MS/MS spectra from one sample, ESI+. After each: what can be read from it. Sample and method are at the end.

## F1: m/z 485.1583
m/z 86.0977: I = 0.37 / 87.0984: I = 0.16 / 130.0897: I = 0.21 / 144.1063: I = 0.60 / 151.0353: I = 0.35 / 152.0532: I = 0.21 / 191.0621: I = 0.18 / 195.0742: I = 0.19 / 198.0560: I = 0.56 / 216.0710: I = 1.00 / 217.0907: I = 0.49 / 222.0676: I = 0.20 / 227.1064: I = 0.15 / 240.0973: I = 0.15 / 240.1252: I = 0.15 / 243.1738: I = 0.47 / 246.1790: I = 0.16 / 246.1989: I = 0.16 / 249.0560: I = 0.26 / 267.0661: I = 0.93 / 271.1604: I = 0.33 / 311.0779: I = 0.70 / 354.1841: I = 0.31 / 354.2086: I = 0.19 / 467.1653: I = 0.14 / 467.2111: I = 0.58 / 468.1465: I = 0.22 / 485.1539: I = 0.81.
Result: Fragments with one fitting formula: 86.0977 C5H12N+. No formula scored well. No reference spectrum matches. Eluted at 12.0 min.

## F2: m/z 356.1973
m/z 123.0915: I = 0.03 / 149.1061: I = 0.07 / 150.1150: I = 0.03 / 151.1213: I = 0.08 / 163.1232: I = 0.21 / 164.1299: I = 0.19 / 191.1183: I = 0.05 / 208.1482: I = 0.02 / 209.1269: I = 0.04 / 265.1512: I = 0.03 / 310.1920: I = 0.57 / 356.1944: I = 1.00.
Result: Mass differences fit CH2O2 to 310.1920. Fragments with one fitting formula: 163.1232 C10H15N2+, 123.0915 C7H11N2+. No formula scored well. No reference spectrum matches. Eluted at 12.1 min.

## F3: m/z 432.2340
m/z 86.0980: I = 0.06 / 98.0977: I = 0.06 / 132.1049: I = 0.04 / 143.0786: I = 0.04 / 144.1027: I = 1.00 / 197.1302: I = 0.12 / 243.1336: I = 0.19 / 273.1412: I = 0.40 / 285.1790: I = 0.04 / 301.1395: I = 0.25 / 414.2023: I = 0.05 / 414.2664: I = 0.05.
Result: Fragments with one fitting formula: 144.1027 C7H14NO2+, 98.0977 C6H12N+. No formula scored well. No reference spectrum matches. Eluted at 12.0 min.

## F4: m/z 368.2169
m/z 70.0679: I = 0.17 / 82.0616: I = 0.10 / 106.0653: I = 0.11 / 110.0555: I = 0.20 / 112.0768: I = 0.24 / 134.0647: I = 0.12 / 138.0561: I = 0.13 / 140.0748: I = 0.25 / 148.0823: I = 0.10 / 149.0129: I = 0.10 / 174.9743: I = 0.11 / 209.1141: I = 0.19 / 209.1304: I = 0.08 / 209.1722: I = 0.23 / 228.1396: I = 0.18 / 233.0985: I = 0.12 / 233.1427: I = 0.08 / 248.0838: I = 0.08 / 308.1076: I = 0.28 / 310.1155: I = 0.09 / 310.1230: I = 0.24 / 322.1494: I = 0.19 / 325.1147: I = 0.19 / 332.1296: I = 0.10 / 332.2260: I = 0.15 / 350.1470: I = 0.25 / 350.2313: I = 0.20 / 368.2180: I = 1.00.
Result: Fragments with one fitting formula: 138.0561 C7H8NO2+, 112.0768 C6H10NO+, 106.0653 C7H8N+. No formula scored well. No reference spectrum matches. Eluted at 12.0 min.

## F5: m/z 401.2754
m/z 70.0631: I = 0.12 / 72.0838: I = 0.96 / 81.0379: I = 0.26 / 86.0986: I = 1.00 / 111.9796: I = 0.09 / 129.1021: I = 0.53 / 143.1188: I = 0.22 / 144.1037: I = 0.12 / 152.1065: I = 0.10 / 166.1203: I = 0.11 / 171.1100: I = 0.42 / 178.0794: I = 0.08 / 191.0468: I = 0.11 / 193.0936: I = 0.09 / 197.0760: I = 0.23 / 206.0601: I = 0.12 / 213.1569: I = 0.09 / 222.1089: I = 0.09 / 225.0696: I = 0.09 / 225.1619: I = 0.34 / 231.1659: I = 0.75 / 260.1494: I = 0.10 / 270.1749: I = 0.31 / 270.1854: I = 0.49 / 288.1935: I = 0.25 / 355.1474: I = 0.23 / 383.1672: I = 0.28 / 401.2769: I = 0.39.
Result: Main product ions: 270.1854 C18H24NO+, 206.0601 C14H8NO+, 143.1188 C7H15N2O+, 129.1021 C6H13N2O+. Tentative composition C19H37N4O5+. Eluted at 12.0 min.

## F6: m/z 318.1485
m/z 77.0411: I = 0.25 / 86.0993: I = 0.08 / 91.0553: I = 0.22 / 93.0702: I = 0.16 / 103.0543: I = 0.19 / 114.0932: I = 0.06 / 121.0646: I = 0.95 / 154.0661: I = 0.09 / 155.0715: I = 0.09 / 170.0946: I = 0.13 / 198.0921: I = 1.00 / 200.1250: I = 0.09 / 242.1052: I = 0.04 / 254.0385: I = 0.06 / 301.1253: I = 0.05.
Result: Fragments with one fitting formula: 103.0543 C8H7+, 93.0702 C7H9+, 91.0553 C7H7+. Ranked ion formulas (unconfirmed): C13H24N3O4S+ (score 0.33, explains 69%). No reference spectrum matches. Eluted at 12.0 min.

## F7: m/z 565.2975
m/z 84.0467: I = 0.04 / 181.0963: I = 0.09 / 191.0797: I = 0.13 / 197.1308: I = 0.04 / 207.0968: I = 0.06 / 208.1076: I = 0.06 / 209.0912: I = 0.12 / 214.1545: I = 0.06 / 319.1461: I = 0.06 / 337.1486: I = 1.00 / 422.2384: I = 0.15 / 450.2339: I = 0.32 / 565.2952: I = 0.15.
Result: Assigned ions: 450.2339 C21H32N5O6+, 422.2384 C20H32N5O5+, 208.1076 C10H14N3O2+. C26H41N6O8+; most likely C26H40N6O8 as [M+H]+. No structure assigned. (p = 0.80). Eluted at 12.1 min.
Ranked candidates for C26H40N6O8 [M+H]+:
  CCC(C)C(NC(=O)C(CCC(N)=O)NC(=O)C1CCCN1C(=O)C1CCC(=O)N1)C(=O)N1CCCC1C(=O)O (in silico) 0.13
  CC(C)CC(NC(=O)C(CCC(N)=O)NC(=O)C1CCCN1C(=O)C1CCC(=O)N1)C(=O)N1CCCC1C(=O)O (in silico) 0.04
  other 0.83

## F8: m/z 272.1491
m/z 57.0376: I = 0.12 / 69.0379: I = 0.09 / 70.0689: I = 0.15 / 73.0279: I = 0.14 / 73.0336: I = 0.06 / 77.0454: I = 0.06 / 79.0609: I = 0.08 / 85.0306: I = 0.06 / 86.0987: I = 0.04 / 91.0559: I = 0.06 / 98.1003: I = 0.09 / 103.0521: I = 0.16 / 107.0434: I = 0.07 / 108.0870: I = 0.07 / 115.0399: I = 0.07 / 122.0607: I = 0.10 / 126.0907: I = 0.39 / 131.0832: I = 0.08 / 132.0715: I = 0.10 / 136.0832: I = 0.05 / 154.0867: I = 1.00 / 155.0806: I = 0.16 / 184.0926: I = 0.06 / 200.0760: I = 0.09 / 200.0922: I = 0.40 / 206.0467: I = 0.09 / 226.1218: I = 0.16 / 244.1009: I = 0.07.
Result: Mass differences fit C6H10O4 to 126.0907. Main product ions: 200.0922 C9H14NO4+, 154.0867 C8H12NO2+, 126.0907 C7H12NO+, 73.0279 C3H5O2+. C13H22NO5+; most likely C13H21NO5 as [M+H]+. No structure assigned. (p = 0.79). Eluted at 12.0 min.

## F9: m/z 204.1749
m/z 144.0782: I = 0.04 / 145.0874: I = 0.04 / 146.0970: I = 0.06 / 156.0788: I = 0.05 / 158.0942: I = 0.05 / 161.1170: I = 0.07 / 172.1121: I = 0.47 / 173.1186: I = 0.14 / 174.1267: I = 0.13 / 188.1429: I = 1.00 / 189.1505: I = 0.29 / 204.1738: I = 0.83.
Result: Tentative composition C14H22N+. This spectrum alone may not be enough to confirm it. (p = 0.67). Eluted at 12.0 min.

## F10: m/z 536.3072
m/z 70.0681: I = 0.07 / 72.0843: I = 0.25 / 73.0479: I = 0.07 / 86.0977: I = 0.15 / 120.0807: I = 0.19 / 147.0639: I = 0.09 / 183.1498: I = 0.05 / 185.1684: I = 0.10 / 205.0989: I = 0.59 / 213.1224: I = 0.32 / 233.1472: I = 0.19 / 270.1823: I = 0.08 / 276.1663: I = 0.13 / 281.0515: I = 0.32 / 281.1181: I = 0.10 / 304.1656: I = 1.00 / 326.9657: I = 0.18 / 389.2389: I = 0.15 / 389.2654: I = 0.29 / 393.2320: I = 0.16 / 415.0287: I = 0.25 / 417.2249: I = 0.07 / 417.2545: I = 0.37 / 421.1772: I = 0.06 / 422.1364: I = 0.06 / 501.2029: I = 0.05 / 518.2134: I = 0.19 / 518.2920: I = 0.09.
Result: Fragments with one fitting formula: 120.0807 C8H10N+, 86.0977 C5H12N+. No formula scored well. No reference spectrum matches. Eluted at 12.0 min.

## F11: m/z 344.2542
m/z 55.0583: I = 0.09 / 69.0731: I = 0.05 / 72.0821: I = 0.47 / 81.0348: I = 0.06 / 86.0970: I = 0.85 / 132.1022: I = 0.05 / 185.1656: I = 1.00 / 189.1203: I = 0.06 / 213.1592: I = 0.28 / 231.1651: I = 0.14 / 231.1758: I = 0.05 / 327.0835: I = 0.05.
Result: Fragments with one fitting formula: 86.0970 C5H12N+, 81.0348 C5H5O+. No formula scored well. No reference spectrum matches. Eluted at 12.0 min.

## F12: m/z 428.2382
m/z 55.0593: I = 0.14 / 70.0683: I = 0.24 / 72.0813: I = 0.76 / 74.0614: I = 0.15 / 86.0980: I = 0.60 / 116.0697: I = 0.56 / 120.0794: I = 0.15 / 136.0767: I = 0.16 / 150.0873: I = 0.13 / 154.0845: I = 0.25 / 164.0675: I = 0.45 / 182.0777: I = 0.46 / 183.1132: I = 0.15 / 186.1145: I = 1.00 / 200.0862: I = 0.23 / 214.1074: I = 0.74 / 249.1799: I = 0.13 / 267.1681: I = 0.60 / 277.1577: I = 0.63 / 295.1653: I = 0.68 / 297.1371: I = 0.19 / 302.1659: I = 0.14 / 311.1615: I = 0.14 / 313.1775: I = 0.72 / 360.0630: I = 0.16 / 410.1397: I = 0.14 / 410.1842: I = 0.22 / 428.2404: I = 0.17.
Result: Peaks explained: 313.1775 C15H25N2O5+, 295.1653 C15H23N2O4+, 214.1074 C10H16NO4+, 72.0813 C4H10N+. Tentative composition C20H34N3O7+. (p = 0.57). Eluted at 12.0 min.
Ranked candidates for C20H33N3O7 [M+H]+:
  CC(C)CC(NC(=O)CCC(=O)O)C(=O)NC(C(=O)N1CCCC1C(=O)O)C(C)C (in silico) 0.08
  CCC(C)C(NC(=O)CCC(=O)O)C(=O)NC(C(=O)N1CCCC1C(=O)O)C(C)C (in silico) 0.03
  other 0.89

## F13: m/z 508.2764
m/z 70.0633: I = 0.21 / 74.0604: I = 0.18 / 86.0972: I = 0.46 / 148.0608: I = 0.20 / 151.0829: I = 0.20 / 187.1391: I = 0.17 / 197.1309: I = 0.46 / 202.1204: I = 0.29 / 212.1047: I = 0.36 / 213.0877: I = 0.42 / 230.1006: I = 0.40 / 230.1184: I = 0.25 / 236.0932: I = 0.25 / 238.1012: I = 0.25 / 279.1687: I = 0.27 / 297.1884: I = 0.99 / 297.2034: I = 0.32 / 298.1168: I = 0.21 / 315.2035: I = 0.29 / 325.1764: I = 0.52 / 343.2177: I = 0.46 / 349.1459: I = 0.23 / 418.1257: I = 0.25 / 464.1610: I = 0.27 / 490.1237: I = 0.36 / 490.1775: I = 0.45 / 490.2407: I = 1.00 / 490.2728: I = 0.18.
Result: Tentative composition C24H38N5O7+. This spectrum alone may not be enough to confirm it. (p = 0.59). Eluted at 12.0 min.

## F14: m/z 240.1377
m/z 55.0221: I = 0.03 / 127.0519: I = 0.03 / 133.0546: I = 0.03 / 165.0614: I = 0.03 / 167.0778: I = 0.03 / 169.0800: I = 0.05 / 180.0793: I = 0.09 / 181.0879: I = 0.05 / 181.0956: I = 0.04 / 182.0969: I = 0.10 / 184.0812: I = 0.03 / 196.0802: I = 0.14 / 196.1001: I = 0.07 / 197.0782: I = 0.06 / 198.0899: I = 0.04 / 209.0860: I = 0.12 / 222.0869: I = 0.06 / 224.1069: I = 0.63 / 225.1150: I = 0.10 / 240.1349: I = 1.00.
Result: Ranked ion formulas (unconfirmed): C16H18NO+ (score 0.84, explains 35%). The first would be C16H17NO as [M+H]+. If C16H18NO+: assigned ions: 224.1069 C15H14NO+, 182.0969 C13H12N+. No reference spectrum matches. Eluted at 12.0 min.

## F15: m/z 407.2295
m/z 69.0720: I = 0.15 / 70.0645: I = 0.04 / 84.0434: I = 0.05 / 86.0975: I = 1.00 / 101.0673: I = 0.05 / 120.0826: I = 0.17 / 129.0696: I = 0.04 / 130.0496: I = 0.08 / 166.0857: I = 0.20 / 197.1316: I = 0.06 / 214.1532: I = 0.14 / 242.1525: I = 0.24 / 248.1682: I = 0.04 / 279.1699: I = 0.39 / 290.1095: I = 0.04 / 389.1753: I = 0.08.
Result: Main product ions: 279.1699 C15H23N2O3+, 86.0975 C5H12N+. Tentative composition C20H31N4O5+. (p = 0.57). Eluted at 12.0 min.
Ranked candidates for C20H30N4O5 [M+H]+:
  Gln-Ile-Phe, CCC(C)C(NC(=O)C(N)CCC(N)=O)C(=O)NC(Cc1ccccc1)C(=O)O 0.13
  Leu-Gln-Phe, CC(C)CC(N)C(=O)NC(CCC(N)=O)C(=O)NC(Cc1ccccc1)C(=O)O 0.10
  Gln-Leu-Phe, CC(C)CC(NC(=O)C(N)CCC(N)=O)C(=O)NC(Cc1ccccc1)C(=O)O 0.09
  other 0.68

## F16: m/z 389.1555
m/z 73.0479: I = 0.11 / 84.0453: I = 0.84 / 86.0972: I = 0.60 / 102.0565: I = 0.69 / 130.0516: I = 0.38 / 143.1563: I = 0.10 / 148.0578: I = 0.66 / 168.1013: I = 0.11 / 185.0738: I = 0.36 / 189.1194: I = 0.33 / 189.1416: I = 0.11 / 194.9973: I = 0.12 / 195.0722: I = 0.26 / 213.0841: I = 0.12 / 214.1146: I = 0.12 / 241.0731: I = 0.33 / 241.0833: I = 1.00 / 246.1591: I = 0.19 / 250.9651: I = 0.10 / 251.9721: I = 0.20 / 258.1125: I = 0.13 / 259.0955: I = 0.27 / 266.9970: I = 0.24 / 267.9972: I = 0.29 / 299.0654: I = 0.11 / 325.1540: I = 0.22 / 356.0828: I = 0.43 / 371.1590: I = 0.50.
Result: Fragments with one fitting formula: 86.0972 C5H12N+, 84.0453 C4H6NO+. No formula scored well. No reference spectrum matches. Eluted at 12.0 min.

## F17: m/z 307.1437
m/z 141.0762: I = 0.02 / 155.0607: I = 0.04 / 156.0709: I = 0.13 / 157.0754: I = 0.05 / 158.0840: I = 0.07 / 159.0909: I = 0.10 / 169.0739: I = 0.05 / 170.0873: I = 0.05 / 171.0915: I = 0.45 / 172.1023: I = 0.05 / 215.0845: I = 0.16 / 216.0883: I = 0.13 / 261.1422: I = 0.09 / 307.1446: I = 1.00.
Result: Fragment formulas: 215.0845 C17H11+, 171.0915 C11H11N2+. C19H19N2O2+; most likely C19H18N2O2 as [M+H]+. No structure assigned. (p = 0.71). Eluted at 12.0 min.

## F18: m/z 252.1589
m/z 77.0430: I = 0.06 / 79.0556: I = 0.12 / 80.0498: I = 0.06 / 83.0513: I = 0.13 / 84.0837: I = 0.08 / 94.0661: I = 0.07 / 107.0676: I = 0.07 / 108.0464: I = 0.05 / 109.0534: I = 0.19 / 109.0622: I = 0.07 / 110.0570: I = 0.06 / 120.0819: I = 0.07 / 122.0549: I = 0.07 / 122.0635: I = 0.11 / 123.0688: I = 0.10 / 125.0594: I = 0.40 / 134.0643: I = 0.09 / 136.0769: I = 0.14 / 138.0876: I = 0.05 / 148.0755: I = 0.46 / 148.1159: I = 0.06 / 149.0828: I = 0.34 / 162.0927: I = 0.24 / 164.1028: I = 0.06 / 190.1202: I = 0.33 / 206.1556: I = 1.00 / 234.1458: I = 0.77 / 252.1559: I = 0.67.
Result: Fragments with one fitting formula: 136.0769 C8H10NO+, 120.0819 C8H10N+, 94.0661 C6H8N+, 80.0498 C5H6N+. No formula scored well. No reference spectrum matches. Eluted at 12.0 min.

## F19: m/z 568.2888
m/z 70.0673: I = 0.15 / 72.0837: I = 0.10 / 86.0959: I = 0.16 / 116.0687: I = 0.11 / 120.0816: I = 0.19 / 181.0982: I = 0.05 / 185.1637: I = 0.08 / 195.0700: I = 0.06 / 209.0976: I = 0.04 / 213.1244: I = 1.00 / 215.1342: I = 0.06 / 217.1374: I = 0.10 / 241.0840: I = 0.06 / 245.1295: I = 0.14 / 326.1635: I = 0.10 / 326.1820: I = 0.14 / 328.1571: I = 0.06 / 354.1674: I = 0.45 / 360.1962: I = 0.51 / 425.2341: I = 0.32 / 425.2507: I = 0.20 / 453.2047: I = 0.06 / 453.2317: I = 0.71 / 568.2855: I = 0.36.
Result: Fragments with one fitting formula: 120.0816 C8H10N+, 86.0959 C5H12N+. No formula scored well. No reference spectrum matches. Eluted at 12.0 min.

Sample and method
Source given for the study: vinegar
MS platform: Agilent 5977B,  TripleTOF5600
Material: commercial vinegar
Study: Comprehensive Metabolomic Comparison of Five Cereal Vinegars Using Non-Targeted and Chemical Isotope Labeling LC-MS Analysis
Tags: GC-MS, LC-MS
Repository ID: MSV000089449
